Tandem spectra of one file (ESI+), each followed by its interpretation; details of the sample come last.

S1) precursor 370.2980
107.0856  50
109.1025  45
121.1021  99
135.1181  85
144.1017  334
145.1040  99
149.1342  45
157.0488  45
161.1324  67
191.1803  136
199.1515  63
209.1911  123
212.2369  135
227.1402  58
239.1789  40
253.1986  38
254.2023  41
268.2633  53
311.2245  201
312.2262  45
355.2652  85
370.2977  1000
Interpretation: Best ion formula, uncertain: C21H40NO4+. It comes off at 8.1 min.
Annotated peaks: 107.0856 C8H11+; 109.1025 C8H13+; 121.1021 C9H13+; 135.1181 C10H15+; 144.1017 C7H14NO2+; 149.1342 C11H17+; 157.0488 C7H9O4+; 161.1324 C12H17+; 191.1803 C14H23+; 209.1911 C14H25O+; 212.2369 C14H30N+; 239.1789 C18H23+; 268.2633 C17H34NO+; 311.2245 C18H31O4+ (loss of C3H9N); 370.2977 precursor

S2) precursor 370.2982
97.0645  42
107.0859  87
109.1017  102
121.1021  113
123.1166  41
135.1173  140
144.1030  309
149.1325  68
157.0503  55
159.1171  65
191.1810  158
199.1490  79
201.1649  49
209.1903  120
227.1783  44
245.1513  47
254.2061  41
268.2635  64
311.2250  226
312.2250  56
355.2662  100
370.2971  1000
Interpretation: Best ion formula, uncertain: C21H40NO4+. It comes off at 8.1 min.
Annotated peaks: 97.0645 C6H9O+; 107.0859 C8H11+; 109.1017 C8H13+; 121.1021 C9H13+; 123.1166 C9H15+; 135.1173 C10H15+; 144.1030 C7H14NO2+; 149.1325 C11H17+; 157.0503 C7H9O4+; 159.1171 C12H15+; 191.1810 C14H23+; 199.1490 C15H19+; 201.1649 C15H21+; 209.1903 C14H25O+; 268.2635 C17H34NO+; 311.2250 C18H31O4+ (loss of C3H9N); 370.2971 precursor

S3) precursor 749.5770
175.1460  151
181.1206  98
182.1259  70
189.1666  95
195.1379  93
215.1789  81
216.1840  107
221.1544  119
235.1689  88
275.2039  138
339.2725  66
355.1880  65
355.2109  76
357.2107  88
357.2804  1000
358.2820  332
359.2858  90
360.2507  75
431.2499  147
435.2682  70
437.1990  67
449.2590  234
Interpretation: Best ion formula, uncertain: C48H77O6+. This scan alone may not settle the call. It comes off at 8.2 min.
Annotated peaks: 181.1206 C11H17O2+; 195.1379 C12H19O2+; 215.1789 C16H23+; 221.1544 C14H21O2+; 235.1689 C15H23O2+; 355.1880 C22H27O4+; 355.2109 C19H31O6+; 357.2804 C24H37O2+

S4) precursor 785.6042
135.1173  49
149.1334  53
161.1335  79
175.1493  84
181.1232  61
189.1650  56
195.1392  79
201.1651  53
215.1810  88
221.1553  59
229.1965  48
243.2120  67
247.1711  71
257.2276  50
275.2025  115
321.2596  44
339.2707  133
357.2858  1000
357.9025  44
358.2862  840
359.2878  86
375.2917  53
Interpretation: Ion formula C48H81O8+; adduct and structure open. Class: Steroids and steroid derivatives. It comes off at 8.2 min.
Annotated peaks: 135.1173 C10H15+; 149.1334 C11H17+; 161.1335 C12H17+; 175.1493 C13H19+; 181.1232 C11H17O2+; 189.1650 C14H21+; 195.1392 C12H19O2+; 201.1651 C15H21+; 215.1810 C16H23+; 221.1553 C14H21O2+; 229.1965 C17H25+; 243.2120 C18H27+; 247.1711 C16H23O2+; 257.2276 C19H29+; 275.2025 C18H27O2+; 339.2707 C24H35O+; 375.2917 C24H39O3+
Ranked candidates for C24H40O4 [2M+H]+: Deoxycholic acid, CC(CCC(=O)O)C1CCC2C3CCC4CC(O)CCC4(C)C3CC(O)C12C: 0.30; ChenoDeoxyCholic acid, CC(CCC(=O)O)C1CCC2C3C(O)CC4CC(O)CCC4(C)C3CCC12C: 0.13; Hyodeoxycholic acid, CC(CCC(=O)O)C1CCC2C3CC(O)C4CC(O)CCC4(C)C3CCC12C: 0.05; CC(CCC(=O)O)C1CCC2C3CCC4CC(O)CCC4(C)C3C(O)CC12C: 0.04; 1beta,3alpha-Dihydroxy-5beta-cholan-24-oic Acid, CC(CCC(=O)O)C1CCC2C3CCC4CC(O)CC(O)C4(C)C3CCC12C: 0.03; something else: 0.45

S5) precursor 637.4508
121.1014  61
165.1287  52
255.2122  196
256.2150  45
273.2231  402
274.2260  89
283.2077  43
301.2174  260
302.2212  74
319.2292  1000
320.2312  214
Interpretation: Ion formula C40H61O6+; adduct and structure open. This scan alone may not settle the call. It comes off at 8.2 min.
Annotated peaks: 121.1014 C9H13+; 165.1287 C11H17O+; 255.2122 C19H27+; 273.2231 C19H29O+; 283.2077 C20H27O+; 301.2174 C20H29O2+; 319.2292 C20H31O3+

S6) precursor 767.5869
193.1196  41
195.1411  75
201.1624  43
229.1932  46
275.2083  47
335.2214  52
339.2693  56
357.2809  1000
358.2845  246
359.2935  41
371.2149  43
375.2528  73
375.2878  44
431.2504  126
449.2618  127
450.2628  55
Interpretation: Ion formula C48H79O7+; adduct and structure open. Class: Steroids and steroid derivatives. This scan alone may not settle the call. It comes off at 8.3 min.
Annotated peaks: 201.1624 C15H21+; 229.1932 C17H25+; 335.2214 C20H31O4+; 339.2693 C24H35O+; 357.2809 C24H37O2+; 359.2935 C24H39O2+; 375.2528 C23H35O4+; 375.2878 C24H39O3+
Ranked candidates for C48H78O7 [M+H]+: CC(CCC(=O)OC1CCC2(C)C(C1)CC(O)C1C2CCC2(C)C(C(C)CCC(=O)O)CCC12)C1CCC2C3C(O)CC4CC(O)CCC4(C)C3CCC12C: 0.12; CC(CCC(=O)OC1CCC2(C)C(CCC3C2CC(O)C2(C)C(C(C)CCC(=O)O)CCC32)C1)C1CCC2C3CCC4CC(O)CCC4(C)C3CC(O)C12C: 0.04; something else: 0.84

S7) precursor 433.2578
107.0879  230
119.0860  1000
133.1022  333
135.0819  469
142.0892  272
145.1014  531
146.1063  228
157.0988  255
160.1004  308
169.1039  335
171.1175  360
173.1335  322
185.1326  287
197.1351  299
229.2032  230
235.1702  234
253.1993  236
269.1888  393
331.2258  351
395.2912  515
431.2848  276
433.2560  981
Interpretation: Best ion formula, uncertain: C25H37O6+. It comes off at 8.0 min.
Annotated peaks: 119.0860 C9H11+; 133.1022 C10H13+; 135.0819 C9H11O+; 145.1014 C11H13+; 171.1175 C13H15+; 173.1335 C13H17+; 185.1326 C14H17+; 235.1702 C15H23O2+; 269.1888 C19H25O+; 331.2258 C21H31O3+; 433.2560 precursor
Ranked candidates for C25H36O6 [M+H]+: CC(=O)C1(O)CCC2C3CC=C4CC(OC(=O)CCC(=O)O)CCC4(C)C3CCC21C: 0.05; CC(=O)OCC(=O)C1(OC(C)=O)CCC2(C)C(CCC3C4CCC(=O)C4(C)CCC32)C1: 0.04; gitoxigenin 3-acetate, CC(=O)OC1CCC2(C)C(CCC3C2CCC2(C)C(C4=CC(=O)OC4)C(O)CC32O)C1: 0.04; something else: 0.87

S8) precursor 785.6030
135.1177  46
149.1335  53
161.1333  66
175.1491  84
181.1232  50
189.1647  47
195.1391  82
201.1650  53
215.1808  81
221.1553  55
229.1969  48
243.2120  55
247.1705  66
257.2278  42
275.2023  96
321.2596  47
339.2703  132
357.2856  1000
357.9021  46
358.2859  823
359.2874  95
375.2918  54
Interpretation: Ion formula C48H81O8+; adduct and structure open. Some main peaks are unassigned, so the spectrum may be mixed. It comes off at 8.2 min.

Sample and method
Listed for the study as a whole: Homo sapiens, Rattus norvegicus
Mass spectrometer: maXis
Preparation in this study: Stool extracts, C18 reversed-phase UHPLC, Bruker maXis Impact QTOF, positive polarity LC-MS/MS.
Method: C18 RP-UHPLC, positive mode, Bruker maXis Impact
Material: stool
Title: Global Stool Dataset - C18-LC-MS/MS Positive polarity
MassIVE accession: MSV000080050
